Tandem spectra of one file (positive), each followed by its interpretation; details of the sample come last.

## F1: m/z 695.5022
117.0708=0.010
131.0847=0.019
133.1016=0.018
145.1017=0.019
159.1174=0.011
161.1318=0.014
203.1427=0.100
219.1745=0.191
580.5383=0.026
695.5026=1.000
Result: Fragments with one fitting formula: 161.1318 C12H17+, 159.1174 C12H15+, 145.1017 C11H13+, 133.1016 C10H13+, 131.0847 C10H11+, 117.0708 C9H9+. It comes off at 340 s.

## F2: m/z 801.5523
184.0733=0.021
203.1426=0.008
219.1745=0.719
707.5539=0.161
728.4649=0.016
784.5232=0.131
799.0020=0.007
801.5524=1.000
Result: [M+NH4]+ of C48H69N3O6; best candidate, uncertain: Irganox 3114, CC(C)(C)c1cc(Cn2c(=O)n(Cc3cc(C(C)(C)C)c(O)c(C(C)(C)C)c3)c(=O)n(Cc3cc(C(C)(C)C)c(O)c(C(C)(C)C)c3)c2=O)cc(C(C)(C)C)c1O. Class: Benzene and substituted derivatives. (p = 0.64). It comes off at 346 s.
Assigned peaks: 801.5524: C48H73N4O6+ precursor; 784.5232: C48H70N3O6+ (loss of NH3); 219.1745: C15H23O+
Candidates for C48H69N3O6 [M+NH4]+, with the chance of each: Irganox 3114, CC(C)(C)c1cc(Cn2c(=O)n(Cc3cc(C(C)(C)C)c(O)c(C(C)(C)C)c3)c(=O)n(Cc3cc(C(C)(C)C)c(O)c(C(C)(C)C)c3)c2=O)cc(C(C)(C)C)c1O: 64%; none of these: 36%

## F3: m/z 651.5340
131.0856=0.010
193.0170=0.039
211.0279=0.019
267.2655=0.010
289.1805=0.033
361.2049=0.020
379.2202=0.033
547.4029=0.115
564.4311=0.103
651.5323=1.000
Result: Fragments with one fitting formula: 131.0856 C10H11+. It comes off at 348 s.

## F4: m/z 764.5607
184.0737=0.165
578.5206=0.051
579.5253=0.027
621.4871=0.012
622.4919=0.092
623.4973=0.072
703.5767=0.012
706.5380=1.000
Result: Best ion formula, uncertain: C44H79NO7P+. Some main peaks are unassigned, so the spectrum may be mixed. It comes off at 349 s.

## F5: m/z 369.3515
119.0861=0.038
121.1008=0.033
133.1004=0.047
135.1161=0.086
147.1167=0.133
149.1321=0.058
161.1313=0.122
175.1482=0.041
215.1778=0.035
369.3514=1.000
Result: Tentatively Cholesterol, CC(C)CCCC(C)C1CCC2C3CC=C4CC(O)CCC4(C)C3CCC12C or a related isomer (C27H46O, [M+H-H2O]+). Class: Steroids and steroid derivatives. (p = 0.60). It comes off at 355 s.
Assigned peaks: 369.3514: C27H45+ precursor; 175.1482: C13H19+; 149.1321: C11H17+; 147.1167: C11H15+; 135.1161: C10H15+; 133.1004: C10H13+; 121.1008: C9H13+; 119.0861: C9H11+
Candidates for C27H46O [M+H-H2O]+, with the chance of each: Cholesterol, CC(C)CCCC(C)C1CCC2C3CC=C4CC(O)CCC4(C)C3CCC12C: 30%; none of these: 70%

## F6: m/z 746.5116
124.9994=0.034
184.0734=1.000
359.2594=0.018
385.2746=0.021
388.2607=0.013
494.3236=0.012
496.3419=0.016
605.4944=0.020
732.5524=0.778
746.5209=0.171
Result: Best ion formula, uncertain: C43H73NO7P+. This scan alone may not settle the call. (p = 0.75). It comes off at 355 s.
Assigned peaks: 184.0734: C5H15NO4P+

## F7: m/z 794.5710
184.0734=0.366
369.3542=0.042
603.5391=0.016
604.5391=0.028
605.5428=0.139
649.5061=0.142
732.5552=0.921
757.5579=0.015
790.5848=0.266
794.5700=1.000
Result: Composition C45H81NO8P+; not identified further. It comes off at 356 s.

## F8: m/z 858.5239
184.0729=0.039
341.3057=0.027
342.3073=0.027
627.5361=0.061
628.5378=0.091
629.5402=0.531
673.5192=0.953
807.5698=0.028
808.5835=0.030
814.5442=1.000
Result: Best ion formula, uncertain: C46H78NNaO10P+. Another ion of the same compound would help confirm this. It comes off at 359 s.

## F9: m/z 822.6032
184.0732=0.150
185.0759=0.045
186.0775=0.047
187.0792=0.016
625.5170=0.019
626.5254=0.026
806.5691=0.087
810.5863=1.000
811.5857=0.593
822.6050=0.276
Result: Best ion formula, uncertain: C47H85NO8P+. Some main peaks are unassigned, so the spectrum may be mixed. It comes off at 361 s.

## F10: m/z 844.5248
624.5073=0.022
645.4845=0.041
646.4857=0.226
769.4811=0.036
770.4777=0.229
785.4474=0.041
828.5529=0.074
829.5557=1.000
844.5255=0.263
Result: Best ion formula, uncertain: C46H80KNO8P+. Another ion of the same compound would help confirm this. Some main peaks are unassigned, so the spectrum may be mixed. It comes off at 362 s.

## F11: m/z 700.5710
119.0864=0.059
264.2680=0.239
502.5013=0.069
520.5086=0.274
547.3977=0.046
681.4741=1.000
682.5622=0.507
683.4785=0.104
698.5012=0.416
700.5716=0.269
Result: Composition C40H78NO8+; not identified further. Some main peaks are unassigned, so the spectrum may be mixed. It comes off at 366 s.

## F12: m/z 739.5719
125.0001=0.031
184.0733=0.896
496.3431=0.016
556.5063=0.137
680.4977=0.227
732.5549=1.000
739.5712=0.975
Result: Best ion formula, uncertain: C40H81N2NaO6P+. (p = 0.72). It comes off at 366 s.
Assigned peaks: 739.5712: C40H81N2NaO6P+ precursor; 680.4977: C37H72NNaO6P+ (loss of C3H9N)

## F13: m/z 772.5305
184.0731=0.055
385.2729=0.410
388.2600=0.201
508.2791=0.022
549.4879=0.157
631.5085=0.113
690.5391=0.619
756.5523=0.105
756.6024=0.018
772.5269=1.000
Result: Composition C45H75NO7P+; not identified further. (p = 0.99). It comes off at 371 s.
Assigned peaks: 772.5269: C45H75NO7P+ precursor; 631.5085: C43H67O3+; 549.4879: C35H65O4+; 388.2600: C20H39NO4P+; 184.0731: C5H15NO4P+

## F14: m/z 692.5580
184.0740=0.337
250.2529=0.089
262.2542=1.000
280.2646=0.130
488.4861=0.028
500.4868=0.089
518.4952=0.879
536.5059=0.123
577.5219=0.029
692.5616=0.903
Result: Reads as inorganic or metal-containing ion. This scan alone may not settle the call. (p = 0.69). It comes off at 376 s.

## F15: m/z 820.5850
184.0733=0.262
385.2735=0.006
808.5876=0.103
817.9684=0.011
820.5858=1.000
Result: Likely formula C47H82NO8P ([M+H]+, ion C47H83NO8P+). (p = 0.89). It comes off at 377 s.
Assigned peaks: 820.5858: C47H83NO8P+ precursor; 184.0733: C5H15NO4P+

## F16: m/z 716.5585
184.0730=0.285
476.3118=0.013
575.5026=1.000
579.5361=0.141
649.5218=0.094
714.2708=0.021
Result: Likely formula C40H78NO7P ([M+H]+, ion C40H79NO7P+). (p = 0.81). It comes off at 379 s.
Assigned peaks: 579.5361: C37H71O4+; 575.5026: C37H67O4+; 184.0730: C5H15NO4P+

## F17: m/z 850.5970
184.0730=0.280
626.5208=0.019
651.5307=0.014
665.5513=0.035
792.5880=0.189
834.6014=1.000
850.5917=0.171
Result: Best ion formula, uncertain: C48H85NO9P+. This scan alone may not settle the call. It comes off at 382 s.

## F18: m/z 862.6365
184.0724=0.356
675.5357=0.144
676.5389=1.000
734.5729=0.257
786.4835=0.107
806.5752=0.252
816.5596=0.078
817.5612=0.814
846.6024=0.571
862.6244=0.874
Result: A weak lead: PC 42:6, C50H88NO8P, [M+H]+. (p = 0.64). It comes off at 388 s.
Assigned peaks: 862.6244: C50H89NO8P+ precursor; 846.6024: C49H85NO8P+ (loss of CH4); 184.0724: C5H15NO4P+

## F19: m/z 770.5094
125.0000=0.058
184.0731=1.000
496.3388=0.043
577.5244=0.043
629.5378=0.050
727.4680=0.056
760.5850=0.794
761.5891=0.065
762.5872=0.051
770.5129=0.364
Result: Best ion formula, uncertain: C45H73NO7P+. This scan alone may not settle the call. (p = 0.71). It comes off at 393 s.
Assigned peaks: 770.5129: C45H73NO7P+ precursor; 727.4680: C43H68O7P+ (loss of C2H5N); 496.3388: C24H51NO7P+; 184.0731: C5H15NO4P+; 125.0000: C2H6O4P+

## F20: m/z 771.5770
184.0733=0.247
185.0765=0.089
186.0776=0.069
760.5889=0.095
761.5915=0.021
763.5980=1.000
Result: Best ion formula, uncertain: C41H85KN2O6P+. Another ion of the same compound would help confirm this. Some main peaks are unassigned, so the spectrum may be mixed. It comes off at 397 s.

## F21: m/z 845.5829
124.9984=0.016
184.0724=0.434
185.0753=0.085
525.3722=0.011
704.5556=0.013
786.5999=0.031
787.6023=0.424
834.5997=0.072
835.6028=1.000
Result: Best ion formula, uncertain: C48H82N2O8P+. Some main peaks are unassigned, so the spectrum may be mixed. It comes off at 403 s.

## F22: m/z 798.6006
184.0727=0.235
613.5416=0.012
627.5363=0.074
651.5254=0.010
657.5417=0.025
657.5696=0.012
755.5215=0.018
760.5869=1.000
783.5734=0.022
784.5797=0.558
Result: Best ion formula, uncertain: C45H85NO8P+. It comes off at 405 s.
Assigned peaks: 760.5869: C42H83NO8P+ (loss of C3H2); 627.5363: C41H71O4+; 184.0727: C5H15NO4P+

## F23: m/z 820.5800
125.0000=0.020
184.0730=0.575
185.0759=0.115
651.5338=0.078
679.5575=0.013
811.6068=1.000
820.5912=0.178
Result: Best ion formula, uncertain: C47H83NO8P+. Some main peaks are unassigned, so the spectrum may be mixed. It comes off at 408 s.

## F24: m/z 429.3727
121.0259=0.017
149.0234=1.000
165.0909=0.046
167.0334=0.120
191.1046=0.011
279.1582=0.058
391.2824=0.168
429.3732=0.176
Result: Composition C29H49O2+; not identified further. This scan alone may not settle the call. Some main peaks are unassigned, so the spectrum may be mixed. It comes off at 414 s.

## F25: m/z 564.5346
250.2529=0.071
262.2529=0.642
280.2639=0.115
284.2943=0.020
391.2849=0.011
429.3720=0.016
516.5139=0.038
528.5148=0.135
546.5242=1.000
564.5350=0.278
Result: A weak lead: Cer 36:2;O2, C36H69NO3, [M+H]+. (p = 0.58). It comes off at 414 s.
Assigned peaks: 564.5350: C36H70NO3+ precursor; 546.5242: C36H68NO2+ (loss of H2O); 528.5148: C36H66NO+ (loss of 2 H2O); 280.2639: C18H34NO+; 262.2529: C18H32N+; 250.2529: C17H32N+

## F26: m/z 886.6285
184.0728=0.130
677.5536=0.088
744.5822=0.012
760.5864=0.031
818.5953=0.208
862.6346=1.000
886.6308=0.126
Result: Best ion formula, uncertain: C52H89NO8P+. This scan alone may not settle the call. It comes off at 416 s.

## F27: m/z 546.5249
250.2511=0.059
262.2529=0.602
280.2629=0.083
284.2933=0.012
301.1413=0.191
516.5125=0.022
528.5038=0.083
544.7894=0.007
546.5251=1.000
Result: A weak lead: Cer 36:2;O2, C36H69NO3, [M+H-H2O]+. (p = 0.54). It comes off at 416 s.
Assigned peaks: 546.5251: C36H68NO2+ precursor; 280.2629: C18H34NO+; 262.2529: C18H32N+

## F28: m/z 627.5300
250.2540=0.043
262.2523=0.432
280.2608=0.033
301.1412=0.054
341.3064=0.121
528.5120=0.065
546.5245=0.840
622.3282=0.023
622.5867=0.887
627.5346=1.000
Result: Reads as inorganic or metal-containing ion. (p = 0.80). It comes off at 417 s.

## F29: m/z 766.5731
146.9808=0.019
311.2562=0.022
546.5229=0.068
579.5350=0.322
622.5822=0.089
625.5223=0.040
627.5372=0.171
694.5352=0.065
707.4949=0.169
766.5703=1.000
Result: A weak lead: PC O-34:2, C42H82NO7P, [M+Na]+. (p = 0.51). It comes off at 417 s.
Assigned peaks: 766.5703: C42H82NNaO7P+ precursor; 707.4949: C39H73NaO7P+ (loss of C3H9N); 627.5372: C41H71O4+; 625.5223: C41H69O4+; 146.9808: C2H5NaO4P+

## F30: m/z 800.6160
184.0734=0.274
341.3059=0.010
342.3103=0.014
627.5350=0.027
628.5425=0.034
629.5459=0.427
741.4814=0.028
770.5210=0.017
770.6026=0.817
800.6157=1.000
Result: Likely formula C45H86NO8P ([M+H]+, ion C45H87NO8P+). Class: Glycerophospholipids. (p = 0.90). It comes off at 420 s.
Assigned peaks: 800.6157: C45H87NO8P+ precursor; 770.6026: C44H85NO7P+ (loss of CH2O); 628.5425: C37H75NO4P+; 184.0734: C5H15NO4P+

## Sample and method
Source: Mus musculus
Genotype: Abca1/Abcg1 double knockout, cone specific
Material: retinal tissue
Time: 1 year old
Data set: Metabolomics Workbench ST000682 - GNPS - Retinal tissue knockout to study efflux of cholesterol (AGCA1/G1 double KO - TY and LysM cre) - part II
